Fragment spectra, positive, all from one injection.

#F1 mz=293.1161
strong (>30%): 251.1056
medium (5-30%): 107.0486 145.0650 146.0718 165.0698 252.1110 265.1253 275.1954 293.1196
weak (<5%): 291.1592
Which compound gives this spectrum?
Best ion formula, uncertain: C19H17O3+. (p = 0.84). It comes off at 4.0 min.
Assigned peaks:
m/z 107.0486 C7H7O+
m/z 145.0650 C10H9O+
m/z 165.0698 C13H9+
m/z 251.1056 C17H15O2+ loss of C2H2O

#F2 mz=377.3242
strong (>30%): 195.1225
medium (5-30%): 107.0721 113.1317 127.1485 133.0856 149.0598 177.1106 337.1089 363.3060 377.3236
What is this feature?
Best ion formula, uncertain: C21H45O5+. (p = 0.58). It comes off at 6.7 min.
Assigned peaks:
m/z 113.1317 C8H17+
m/z 127.1485 C9H19+
m/z 195.1225 C8H19O5+
m/z 363.3060 C20H43O5+ loss of CH2
m/z 377.3236 C21H45O5+ precursor
Chance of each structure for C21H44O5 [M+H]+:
37% 2-[2-[2-(2-tridecoxyethoxy)ethoxy]ethoxy]ethanol, CCCCCCCCCCCCCOCCOCCOCCOCCO
5% 2-[2-[2-(2-tridecan-6-yloxyethoxy)ethoxy]ethoxy]ethanol, CCCCCCCC(CCCCC)OCCOCCOCCOCCO
5% 2-[2-[2-(2-tridecan-5-yloxyethoxy)ethoxy]ethoxy]ethanol, CCCCCCCCC(CCCC)OCCOCCOCCOCCO
5% 2-[2-[2-(2-tridecan-7-yloxyethoxy)ethoxy]ethoxy]ethanol, CCCCCCC(CCCCCC)OCCOCCOCCOCCO
48% other

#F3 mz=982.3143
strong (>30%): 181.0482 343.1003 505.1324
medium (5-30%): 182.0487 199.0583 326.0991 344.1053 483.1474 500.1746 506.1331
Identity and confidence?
Best ion formula, uncertain: C44H56NO24+. Another ion of the same compound would help confirm this. (p = 0.71). It comes off at 2.8 min.
Assigned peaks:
m/z 181.0482 C9H9O4+
m/z 199.0583 C9H11O5+
m/z 326.0991 C18H16NO5+
m/z 343.1003 C15H19O9+

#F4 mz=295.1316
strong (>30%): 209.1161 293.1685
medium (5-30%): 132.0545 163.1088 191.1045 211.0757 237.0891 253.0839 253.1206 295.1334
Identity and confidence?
Ion formula C19H19O3+; adduct and structure open. This scan alone may not settle the call. It comes off at 3.8 min.

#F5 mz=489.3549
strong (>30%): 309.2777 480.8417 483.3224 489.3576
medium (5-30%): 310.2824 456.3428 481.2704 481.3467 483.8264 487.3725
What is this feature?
Best ion formula, uncertain: C28H50NaO5+. Another ion of the same compound would help confirm this. It comes off at 7.6 min.

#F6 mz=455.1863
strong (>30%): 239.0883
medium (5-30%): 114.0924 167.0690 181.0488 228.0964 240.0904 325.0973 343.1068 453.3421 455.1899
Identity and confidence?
Best ion formula, uncertain: C20H32NaO10+. Another ion of the same compound would help confirm this. (p = 0.72). It comes off at 2.7 min.
Assigned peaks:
m/z 167.0690 C9H11O3+
m/z 181.0488 C9H9O4+
m/z 455.1899 C20H32NaO10+ precursor

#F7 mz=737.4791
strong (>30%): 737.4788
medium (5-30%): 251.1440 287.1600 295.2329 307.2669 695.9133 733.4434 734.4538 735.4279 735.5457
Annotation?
Ion formula C36H74KO12+; adduct and structure open. Another ion of the same compound would help confirm this. It comes off at 7.3 min.

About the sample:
Species: Homo sapiens
Acquired on: maXis
Study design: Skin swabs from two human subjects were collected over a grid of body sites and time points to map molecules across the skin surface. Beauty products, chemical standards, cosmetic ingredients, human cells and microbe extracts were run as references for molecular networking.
Material: skin swab
Dataset: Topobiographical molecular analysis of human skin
